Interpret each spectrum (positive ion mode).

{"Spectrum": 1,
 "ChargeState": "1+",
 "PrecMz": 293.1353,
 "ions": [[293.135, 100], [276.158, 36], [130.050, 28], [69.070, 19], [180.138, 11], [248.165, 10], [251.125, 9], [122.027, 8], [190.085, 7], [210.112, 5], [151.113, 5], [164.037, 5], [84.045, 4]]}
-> Precursor loses C2H2O to 251.125. Low-mass fragments fit 130.050 C5H8NO3+, 84.045 C4H6NO+, 69.070 C5H9+. RT 200 s.

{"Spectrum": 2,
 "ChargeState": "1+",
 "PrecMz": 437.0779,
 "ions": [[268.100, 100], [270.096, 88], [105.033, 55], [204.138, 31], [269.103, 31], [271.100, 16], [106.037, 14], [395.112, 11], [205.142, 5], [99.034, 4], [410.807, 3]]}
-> Ranked ion formulas (unconfirmed): C16H22ClN2O8S+ 0.15. RT 200 s.

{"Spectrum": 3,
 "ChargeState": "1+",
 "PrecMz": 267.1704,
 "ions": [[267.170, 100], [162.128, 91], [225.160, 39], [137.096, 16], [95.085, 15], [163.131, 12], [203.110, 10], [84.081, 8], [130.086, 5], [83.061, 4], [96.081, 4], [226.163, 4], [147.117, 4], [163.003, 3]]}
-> Likely formula C14H22N2O3 ([M+H]+, ion C14H23N2O3+). Class: Carboxylic acids and derivatives. RT 202 s.
Chance of each structure for C14H22N2O3 [M+H]+: 19% CC(=O)NC(CCCCn1c(C)ccc1C)C(=O)O (in silico) | 81% other
Annotated peaks: 267.170 C14H23N2O3+ precursor | 225.160 C12H21N2O2+ | 162.128 C11H16N+ | 137.096 C9H13O+ | 130.086 C6H12NO2+ | 96.081 C6H10N+ | 95.085 C7H11+ | 84.081 C5H10N+ | 83.061 C4H7N2+

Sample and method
Sample origin: Rattus norvegicus
MS platform: Q Exactive
Study design: Rat plasma and urine were profiled by untargeted LC-MS/MS to study gut microbiome metabolites that are cleared by renal organic anion transporters. The runs include plasma and urine samples from rats, blanks, standard mixes, resuspension solvent and wash runs.
Preparation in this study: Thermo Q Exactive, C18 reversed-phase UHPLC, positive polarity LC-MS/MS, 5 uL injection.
Run details: material: urine; method: C18 RP-UHPLC, Q Exactive, positive mode
Repository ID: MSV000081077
